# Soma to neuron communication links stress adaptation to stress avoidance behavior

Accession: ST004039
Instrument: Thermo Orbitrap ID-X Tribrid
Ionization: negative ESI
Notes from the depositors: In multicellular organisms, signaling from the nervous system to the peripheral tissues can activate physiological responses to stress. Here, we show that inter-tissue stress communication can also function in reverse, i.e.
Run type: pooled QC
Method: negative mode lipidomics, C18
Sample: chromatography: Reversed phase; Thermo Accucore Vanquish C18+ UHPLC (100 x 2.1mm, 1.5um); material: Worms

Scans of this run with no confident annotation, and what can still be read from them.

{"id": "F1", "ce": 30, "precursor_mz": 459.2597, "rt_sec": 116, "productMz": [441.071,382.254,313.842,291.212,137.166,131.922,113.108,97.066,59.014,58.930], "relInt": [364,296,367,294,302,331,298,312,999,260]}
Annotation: Ion formula probably C23H39O9-. Another ion of the same compound would help confirm this. Some main peaks are unassigned, so the spectrum may be mixed. The spectrum may be mixed.

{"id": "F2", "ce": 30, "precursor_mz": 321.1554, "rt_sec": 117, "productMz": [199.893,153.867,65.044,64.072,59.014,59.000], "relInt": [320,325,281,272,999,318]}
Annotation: The ion is C14H25O8-. A better scan would help confirm this. The spectrum may be mixed.

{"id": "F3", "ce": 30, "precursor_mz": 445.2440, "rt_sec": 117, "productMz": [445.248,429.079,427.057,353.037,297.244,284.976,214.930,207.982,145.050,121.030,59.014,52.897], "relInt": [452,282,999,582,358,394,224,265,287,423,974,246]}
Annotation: Ion formula probably C22H37O9-. A better scan would help confirm this. Some main peaks are unassigned, so the spectrum may be mixed. The spectrum may be mixed.

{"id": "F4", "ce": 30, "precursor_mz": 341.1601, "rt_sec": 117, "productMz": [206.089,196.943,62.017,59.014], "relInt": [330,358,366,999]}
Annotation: The ion is C17H25O7-. A better scan would help confirm this. The spectrum may be mixed.

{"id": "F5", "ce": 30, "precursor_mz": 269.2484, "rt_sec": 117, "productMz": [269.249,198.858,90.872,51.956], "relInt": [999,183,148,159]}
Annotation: Ion formula probably C17H33O2-. The spectrum may be mixed.

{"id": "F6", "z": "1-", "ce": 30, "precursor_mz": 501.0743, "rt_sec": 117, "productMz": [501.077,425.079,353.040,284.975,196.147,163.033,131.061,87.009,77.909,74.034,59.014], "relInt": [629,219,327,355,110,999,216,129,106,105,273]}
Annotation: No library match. No confident formula. The spectrum may be mixed.

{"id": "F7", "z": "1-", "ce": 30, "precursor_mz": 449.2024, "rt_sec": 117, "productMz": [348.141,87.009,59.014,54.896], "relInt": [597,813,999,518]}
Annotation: Ion formula probably C20H33O11-.

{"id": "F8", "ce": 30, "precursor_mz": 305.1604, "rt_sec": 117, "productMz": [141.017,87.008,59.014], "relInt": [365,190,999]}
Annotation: Ion formula probably C14H25O7-. The spectrum may be mixed.

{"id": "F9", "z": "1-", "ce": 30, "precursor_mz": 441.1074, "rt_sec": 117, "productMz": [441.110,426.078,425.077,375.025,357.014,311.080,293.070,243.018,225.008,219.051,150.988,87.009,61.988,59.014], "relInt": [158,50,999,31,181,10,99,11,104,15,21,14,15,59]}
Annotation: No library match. Formula candidates: C16H25O12S-, score 0.14.

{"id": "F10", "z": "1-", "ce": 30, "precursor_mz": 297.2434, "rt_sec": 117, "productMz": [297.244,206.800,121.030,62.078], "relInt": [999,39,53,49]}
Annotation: Ion formula probably C18H33O3-. A better scan would help confirm this.

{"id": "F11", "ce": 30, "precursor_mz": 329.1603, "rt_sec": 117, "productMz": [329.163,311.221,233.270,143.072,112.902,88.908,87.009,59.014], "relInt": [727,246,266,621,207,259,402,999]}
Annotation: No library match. Formula candidates: C16H25O7-, score 0.64. The spectrum may be mixed.

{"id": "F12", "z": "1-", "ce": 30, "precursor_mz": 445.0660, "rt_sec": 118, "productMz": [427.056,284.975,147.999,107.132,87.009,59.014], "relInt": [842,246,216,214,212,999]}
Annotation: Reads as metal adduct ion. The spectrum may be mixed.

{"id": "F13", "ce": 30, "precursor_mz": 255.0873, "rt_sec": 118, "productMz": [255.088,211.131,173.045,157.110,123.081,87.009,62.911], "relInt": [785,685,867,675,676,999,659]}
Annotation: Ion formula probably C12H15O6-. A better scan would help confirm this. The spectrum may be mixed.

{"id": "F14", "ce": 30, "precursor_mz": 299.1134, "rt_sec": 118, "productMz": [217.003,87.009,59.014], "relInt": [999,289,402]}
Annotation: Ion formula probably C14H19O7-. Another ion of the same compound would help confirm this. The spectrum may be mixed.

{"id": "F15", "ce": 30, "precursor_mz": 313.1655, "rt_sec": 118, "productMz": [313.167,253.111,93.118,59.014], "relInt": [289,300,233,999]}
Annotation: Ion formula probably C16H25O6-. The spectrum may be mixed.

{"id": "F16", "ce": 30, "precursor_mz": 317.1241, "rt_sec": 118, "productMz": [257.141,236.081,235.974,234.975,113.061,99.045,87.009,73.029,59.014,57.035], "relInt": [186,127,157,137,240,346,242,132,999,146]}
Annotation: The ion is C14H21O8-. A better scan would help confirm this. The spectrum may be mixed.

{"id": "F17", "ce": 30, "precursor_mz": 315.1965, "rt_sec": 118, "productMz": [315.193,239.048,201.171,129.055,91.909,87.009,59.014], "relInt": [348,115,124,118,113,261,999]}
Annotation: Ion formula probably C20H27O3-. The spectrum may be mixed.

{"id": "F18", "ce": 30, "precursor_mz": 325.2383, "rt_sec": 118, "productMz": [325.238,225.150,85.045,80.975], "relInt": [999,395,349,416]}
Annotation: Ion formula probably C19H33O4-. A better scan would help confirm this. The spectrum may be mixed.

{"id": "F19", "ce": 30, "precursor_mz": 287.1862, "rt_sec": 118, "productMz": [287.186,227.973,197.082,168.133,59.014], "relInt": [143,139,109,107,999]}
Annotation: The ion is C15H27O5-. A better scan would help confirm this. The spectrum may be mixed.

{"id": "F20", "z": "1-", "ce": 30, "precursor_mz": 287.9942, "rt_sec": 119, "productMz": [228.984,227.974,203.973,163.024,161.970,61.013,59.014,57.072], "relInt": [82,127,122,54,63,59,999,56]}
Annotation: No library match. Formula candidates: C8H8N3O5P2-, score 0.24; C10H8Cl2N3O3-, score 0.08. Precursor loses C2H4O2 to 227.974.

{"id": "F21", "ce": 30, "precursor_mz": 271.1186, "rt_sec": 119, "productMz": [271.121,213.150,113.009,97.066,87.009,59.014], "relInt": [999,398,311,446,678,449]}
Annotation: Ion formula probably C13H19O6-. The spectrum may be mixed.

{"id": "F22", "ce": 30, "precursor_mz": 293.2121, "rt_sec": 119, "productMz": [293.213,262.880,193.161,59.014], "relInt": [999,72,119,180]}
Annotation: Ion formula probably C18H29O3-.

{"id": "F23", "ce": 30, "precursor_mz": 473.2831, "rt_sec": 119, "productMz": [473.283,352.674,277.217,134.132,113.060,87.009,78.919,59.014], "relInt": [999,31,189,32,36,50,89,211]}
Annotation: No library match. No confident formula.

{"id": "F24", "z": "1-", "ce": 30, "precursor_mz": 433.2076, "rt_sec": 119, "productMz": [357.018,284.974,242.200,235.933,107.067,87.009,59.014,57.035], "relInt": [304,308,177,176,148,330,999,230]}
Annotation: The ion is C20H33O10-. A better scan would help confirm this. The spectrum may be mixed.

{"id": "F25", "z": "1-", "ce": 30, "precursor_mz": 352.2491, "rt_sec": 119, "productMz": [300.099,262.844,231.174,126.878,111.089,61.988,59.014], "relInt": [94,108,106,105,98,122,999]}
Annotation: Ion formula probably C20H34NO4-.

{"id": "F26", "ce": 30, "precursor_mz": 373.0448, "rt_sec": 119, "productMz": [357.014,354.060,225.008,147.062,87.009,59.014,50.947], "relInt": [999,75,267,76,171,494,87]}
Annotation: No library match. No confident formula. The spectrum may be mixed.

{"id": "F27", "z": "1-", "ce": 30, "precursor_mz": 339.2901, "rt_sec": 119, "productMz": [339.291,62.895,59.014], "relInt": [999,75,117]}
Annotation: The ion is C21H39O3-. A better scan would help confirm this. The spectrum may be mixed.

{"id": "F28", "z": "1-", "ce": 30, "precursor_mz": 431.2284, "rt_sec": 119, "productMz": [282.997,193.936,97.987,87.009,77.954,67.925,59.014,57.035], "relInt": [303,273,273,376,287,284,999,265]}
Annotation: Ion formula probably C21H35O9-. The spectrum may be mixed.

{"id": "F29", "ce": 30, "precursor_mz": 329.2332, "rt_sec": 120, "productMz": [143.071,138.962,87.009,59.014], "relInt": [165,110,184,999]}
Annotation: Ion formula probably C18H33O5-. The spectrum may be mixed.
